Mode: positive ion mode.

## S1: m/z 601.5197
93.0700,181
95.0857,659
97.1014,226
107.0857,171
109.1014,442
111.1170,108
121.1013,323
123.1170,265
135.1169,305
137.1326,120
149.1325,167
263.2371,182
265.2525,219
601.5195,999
Tentative composition C39H69O4+. Elutes at 3927 s.
Peak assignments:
  601.5195 C39H69O4+ (precursor)
  265.2525 C18H33O+
  263.2371 C18H31O+
  149.1325 C11H17+
  137.1326 C10H17+
  135.1169 C10H15+
  123.1170 C9H15+
  121.1013 C9H13+
  111.1170 C8H15+
  109.1014 C8H13+
  107.0857 C8H11+
  97.1014 C7H13+
  95.0857 C7H11+
  93.0700 C7H9+

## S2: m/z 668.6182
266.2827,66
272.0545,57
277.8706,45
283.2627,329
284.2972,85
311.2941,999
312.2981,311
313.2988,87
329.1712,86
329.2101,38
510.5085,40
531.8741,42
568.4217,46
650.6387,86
Tentative composition C41H82NO5+. Elutes at 3856 s.
Peak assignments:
  311.2941 C20H39O2+
  283.2627 C18H35O2+

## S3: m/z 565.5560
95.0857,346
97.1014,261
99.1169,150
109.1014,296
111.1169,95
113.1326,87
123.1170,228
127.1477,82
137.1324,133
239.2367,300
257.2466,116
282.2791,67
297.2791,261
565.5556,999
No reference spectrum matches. Ranked ion formulas (unconfirmed): C37H73O3+ 0.82. Top candidate: [M+H]+ of C37H72O3. If C37H73O3+: main product ions: 297.2791 C19H37O2+, 257.2466 C16H33O2+, 239.2367 C16H31O+, 137.1324 C10H17+, 127.1477 C9H19+, 123.1170 C9H15+, 113.1326 C8H17+, 111.1169 C8H15+, 109.1014 C8H13+, 99.1169 C7H15+, 97.1014 C7H13+, 95.0857 C7H11+. Elutes at 3852 s.

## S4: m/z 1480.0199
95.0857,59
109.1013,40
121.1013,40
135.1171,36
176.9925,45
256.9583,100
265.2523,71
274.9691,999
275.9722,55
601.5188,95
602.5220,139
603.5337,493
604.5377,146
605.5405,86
Tentative composition C81H150NaO17P2+. Class: Glycerophospholipids. This scan alone may not settle the call. Elutes at 3988 s.
Peak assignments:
  274.9691 C3H10NaO9P2+
  265.2523 C18H33O+
  256.9583 C3H8NaO8P2+
  176.9925 C3H7NaO5P+
  109.1013 C8H13+
  95.0857 C7H11+

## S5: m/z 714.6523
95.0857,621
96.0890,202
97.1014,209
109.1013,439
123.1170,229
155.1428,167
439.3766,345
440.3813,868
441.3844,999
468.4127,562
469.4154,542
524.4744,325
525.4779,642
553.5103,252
Tentative composition C43H86NO6+. What was isolated is the M+2 isotope of that ion. Elutes at 4000 s.

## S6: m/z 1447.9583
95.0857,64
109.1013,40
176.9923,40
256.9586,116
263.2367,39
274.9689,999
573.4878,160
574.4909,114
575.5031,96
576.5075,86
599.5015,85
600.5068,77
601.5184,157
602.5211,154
Tentative composition C79H142NaO17P2+. Elutes at 3850 s.
Peak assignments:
  274.9689 C3H10NaO9P2+
  256.9586 C3H8NaO8P2+
  95.0857 C7H11+

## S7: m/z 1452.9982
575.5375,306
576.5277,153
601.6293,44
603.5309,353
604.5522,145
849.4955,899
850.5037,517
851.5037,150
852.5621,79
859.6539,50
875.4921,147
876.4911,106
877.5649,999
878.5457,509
Tentative composition C79H146NaO17P2+. What was isolated is the M+1 isotope of that ion. Elutes at 3942 s.

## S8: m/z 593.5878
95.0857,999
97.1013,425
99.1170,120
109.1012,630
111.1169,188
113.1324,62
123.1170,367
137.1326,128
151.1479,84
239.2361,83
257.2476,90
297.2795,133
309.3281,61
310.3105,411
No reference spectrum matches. Ranked ion formulas (unconfirmed): C39H77O3+ 0.75. Top candidate: [M+H]+ of C39H76O3. If C39H77O3+: assigned ions: 297.2795 C19H37O2+, 257.2476 C16H33O2+, 239.2361 C16H31O+, 151.1479 C11H19+, 137.1326 C10H17+, 123.1170 C9H15+, 113.1324 C8H17+, 111.1169 C8H15+, 109.1012 C8H13+, 99.1170 C7H15+, 97.1013 C7H13+, 95.0857 C7H11+. Elutes at 3959 s.

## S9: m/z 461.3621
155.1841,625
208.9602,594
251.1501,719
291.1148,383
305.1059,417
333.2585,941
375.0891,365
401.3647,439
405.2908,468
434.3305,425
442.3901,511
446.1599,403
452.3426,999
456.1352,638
Tentative composition C29H49O4+. This scan alone may not settle the call. Elutes at 4022 s.

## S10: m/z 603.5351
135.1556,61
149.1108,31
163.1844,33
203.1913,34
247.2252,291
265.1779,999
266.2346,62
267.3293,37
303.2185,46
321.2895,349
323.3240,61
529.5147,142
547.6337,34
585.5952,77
Tentative composition C39H71O4+. Elutes at 3969 s.

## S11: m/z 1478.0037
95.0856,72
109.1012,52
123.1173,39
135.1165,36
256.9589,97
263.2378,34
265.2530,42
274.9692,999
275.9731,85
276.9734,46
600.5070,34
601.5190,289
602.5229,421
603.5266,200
A weak lead: CL 72:5, C81H148O17P2, [M+Na]+. Elutes at 3908 s.
Peak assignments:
  274.9692 C3H10NaO9P2+
  265.2530 C18H33O+
  256.9589 C3H8NaO8P2+
  109.1012 C8H13+
  95.0856 C7H11+

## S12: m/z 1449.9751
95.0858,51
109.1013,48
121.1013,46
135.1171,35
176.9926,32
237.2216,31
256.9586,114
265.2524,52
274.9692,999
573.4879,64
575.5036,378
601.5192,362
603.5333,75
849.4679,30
Tentative composition C79H144NaO17P2+. Elutes at 3910 s.
Peak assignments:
  274.9692 C3H10NaO9P2+
  265.2524 C18H33O+
  256.9586 C3H8NaO8P2+
  121.1013 C9H13+
  109.1013 C8H13+
  95.0858 C7H11+

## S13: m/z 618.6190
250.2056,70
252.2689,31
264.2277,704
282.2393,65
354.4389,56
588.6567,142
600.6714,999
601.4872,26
Tentative composition C41H80NO2+. Much of the strong signal is not assigned to this ion. Elutes at 3829 s.

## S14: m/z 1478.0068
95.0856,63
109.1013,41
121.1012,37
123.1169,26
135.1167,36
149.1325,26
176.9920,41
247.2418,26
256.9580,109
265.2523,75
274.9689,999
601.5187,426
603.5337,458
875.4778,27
A weak lead: CL 72:5, C81H148O17P2, [M+Na]+. Elutes at 3968 s.
Peak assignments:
  274.9689 C3H10NaO9P2+
  265.2523 C18H33O+
  256.9580 C3H8NaO8P2+
  176.9920 C3H7NaO5P+
  109.1013 C8H13+
  95.0856 C7H11+

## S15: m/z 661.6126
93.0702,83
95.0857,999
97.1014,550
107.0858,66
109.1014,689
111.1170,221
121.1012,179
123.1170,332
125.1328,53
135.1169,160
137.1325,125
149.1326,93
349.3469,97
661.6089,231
Tentative composition C43H81O4+. Elutes at 3956 s.
Peak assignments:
  661.6089 C43H81O4+ (precursor)
  349.3469 C24H45O+
  149.1326 C11H17+
  137.1325 C10H17+
  135.1169 C10H15+
  125.1328 C9H17+
  123.1170 C9H15+
  121.1012 C9H13+
  111.1170 C8H15+
  109.1014 C8H13+
  107.0858 C8H11+
  97.1014 C7H13+
  95.0857 C7H11+
  93.0702 C7H9+

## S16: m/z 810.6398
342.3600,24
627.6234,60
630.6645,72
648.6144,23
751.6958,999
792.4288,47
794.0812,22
Tentative composition C47H89NO7P+. This scan alone may not settle the call. Much of the strong signal is not assigned to this ion. Elutes at 3818 s.

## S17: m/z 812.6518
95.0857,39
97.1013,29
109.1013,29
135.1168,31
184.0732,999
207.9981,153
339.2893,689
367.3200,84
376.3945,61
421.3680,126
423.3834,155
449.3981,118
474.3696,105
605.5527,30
Tentative composition C47H91NO7P+. Class: Glycerophospholipids. Elutes at 3865 s.
Peak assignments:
  474.3696 C26H53NO4P+
  449.3981 C29H53O3+
  423.3834 C27H51O3+
  421.3680 C27H49O3+
  376.3945 C26H50N+
  367.3200 C23H43O3+
  339.2893 C21H39O3+
  184.0732 C5H15NO4P+

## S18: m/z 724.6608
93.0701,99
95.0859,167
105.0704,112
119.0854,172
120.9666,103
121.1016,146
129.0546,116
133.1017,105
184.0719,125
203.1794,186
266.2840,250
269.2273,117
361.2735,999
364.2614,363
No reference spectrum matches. Formula: undetermined. Low-mass fragments fit 133.1017 C10H13+, 121.1016 C9H13+, 119.0854 C9H11+, 105.0704 C8H9+, 95.0859 C7H11+, 93.0701 C7H9+. Elutes at 3935 s.

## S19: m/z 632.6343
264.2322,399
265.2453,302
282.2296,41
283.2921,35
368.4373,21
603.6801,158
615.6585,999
Ion formula C42H82NO2+; adduct and structure open. This scan alone may not settle the call. Much of the strong signal is not assigned to this ion. Elutes at 3880 s.

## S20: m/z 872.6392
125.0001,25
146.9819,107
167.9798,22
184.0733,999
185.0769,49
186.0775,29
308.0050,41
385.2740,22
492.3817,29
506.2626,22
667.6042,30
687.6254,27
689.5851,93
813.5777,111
Likely formula C48H90NO10P ([M+H]+, ion C48H91NO10P+). Elutes at 3796 s.
Peak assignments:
  184.0733 C5H15NO4P+

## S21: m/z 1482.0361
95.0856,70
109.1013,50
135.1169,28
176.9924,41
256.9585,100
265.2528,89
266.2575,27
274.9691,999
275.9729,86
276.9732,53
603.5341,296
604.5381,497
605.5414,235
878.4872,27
Tentative composition C81H150NaO17P2+. What was isolated is the M+2 isotope of that ion. Elutes at 4012 s.

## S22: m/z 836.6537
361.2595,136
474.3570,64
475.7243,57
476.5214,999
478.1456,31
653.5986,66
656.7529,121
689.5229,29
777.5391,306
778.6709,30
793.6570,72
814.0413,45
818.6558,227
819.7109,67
Ion formula C49H91NO7P+; adduct and structure open. Class: Glycerophospholipids. This scan alone may not settle the call. Elutes at 3892 s.
Peak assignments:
  653.5986 C41H82O3P+
  476.5214 C33H66N+
  474.3570 C29H48NO4+

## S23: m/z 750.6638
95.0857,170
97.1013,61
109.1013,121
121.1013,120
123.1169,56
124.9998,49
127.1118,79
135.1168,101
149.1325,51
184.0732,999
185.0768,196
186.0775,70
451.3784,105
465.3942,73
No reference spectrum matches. Formula: undetermined. Low-mass fragments fit 149.1325 C11H17+, 135.1168 C10H15+, 127.1118 C8H15O+, 123.1169 C9H15+, 121.1013 C9H13+, 109.1013 C8H13+, 97.1013 C7H13+, 95.0857 C7H11+. Elutes at 3977 s.

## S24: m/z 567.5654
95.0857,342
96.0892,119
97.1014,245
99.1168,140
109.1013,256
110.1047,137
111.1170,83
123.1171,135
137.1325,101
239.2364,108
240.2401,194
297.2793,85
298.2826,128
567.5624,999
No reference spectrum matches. Formula: undetermined. Low-mass fragments fit 137.1325 C10H17+, 123.1171 C9H15+, 111.1170 C8H15+, 109.1013 C8H13+, 99.1168 C7H15+, 97.1014 C7H13+, 95.0857 C7H11+. Elutes at 3857 s.

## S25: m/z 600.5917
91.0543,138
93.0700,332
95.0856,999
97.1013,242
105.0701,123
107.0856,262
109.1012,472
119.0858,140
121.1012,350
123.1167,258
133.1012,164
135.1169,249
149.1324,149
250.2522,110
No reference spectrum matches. Ranked ion formulas (unconfirmed): C37H78NO4+ 0.76. Top candidate: [M+NH4]+ of C37H74O4. If C37H78NO4+: fragments: 250.2522 C17H32N+, 149.1324 C11H17+, 135.1169 C10H15+, 133.1012 C10H13+, 123.1167 C9H15+, 121.1012 C9H13+, 119.0858 C9H11+, 109.1012 C8H13+, 107.0856 C8H11+, 105.0701 C8H9+, 97.1013 C7H13+, 95.0856 C7H11+, 93.0700 C7H9+, 91.0543 C7H7+. Elutes at 3865 s.

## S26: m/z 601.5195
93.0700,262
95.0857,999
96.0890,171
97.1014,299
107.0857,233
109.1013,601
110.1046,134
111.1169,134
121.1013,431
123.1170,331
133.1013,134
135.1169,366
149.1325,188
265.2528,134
Likely formula C39H70O5 ([M+H-H2O]+, ion C39H69O4+). Elutes at 3906 s.
Peak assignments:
  265.2528 C18H33O+
  149.1325 C11H17+
  135.1169 C10H15+
  133.1013 C10H13+
  123.1170 C9H15+
  121.1013 C9H13+
  111.1169 C8H15+
  109.1013 C8H13+
  107.0857 C8H11+
  97.1014 C7H13+
  95.0857 C7H11+
  93.0700 C7H9+

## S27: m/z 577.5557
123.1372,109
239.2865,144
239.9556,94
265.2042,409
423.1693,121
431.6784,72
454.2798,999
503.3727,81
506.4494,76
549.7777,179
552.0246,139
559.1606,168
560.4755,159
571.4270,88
Tentative composition C38H73O3+. This ion alone may not settle the call. Elutes at 3805 s.

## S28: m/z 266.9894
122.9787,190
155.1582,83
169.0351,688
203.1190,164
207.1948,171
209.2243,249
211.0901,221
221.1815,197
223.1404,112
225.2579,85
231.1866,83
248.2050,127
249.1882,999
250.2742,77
Reads as inorganic or metal-containing ion. This scan alone may not settle the call. Elutes at 4021 s.

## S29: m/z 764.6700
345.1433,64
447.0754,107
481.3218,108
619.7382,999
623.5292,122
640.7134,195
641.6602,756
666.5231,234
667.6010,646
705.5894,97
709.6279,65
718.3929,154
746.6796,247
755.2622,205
Tentative composition C47H88NO6+. What was isolated is the M+2 isotope of that ion. Elutes at 3953 s.

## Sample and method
Species: Homo sapiens
Acquired on: LTQ Orbitrap Velos
Preparation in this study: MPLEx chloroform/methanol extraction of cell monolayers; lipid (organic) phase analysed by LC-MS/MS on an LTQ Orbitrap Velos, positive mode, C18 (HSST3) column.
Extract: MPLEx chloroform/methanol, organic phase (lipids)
Time: 12 h
Material: cultured lung cells, lipid extract
Strain: Calu-3
Method: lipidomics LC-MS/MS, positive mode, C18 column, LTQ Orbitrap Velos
Treatment: pandemic H1N1 influenza virus (Cal04)
Project: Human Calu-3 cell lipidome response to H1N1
Keywords: omics, lipidomics, H7N9
Repository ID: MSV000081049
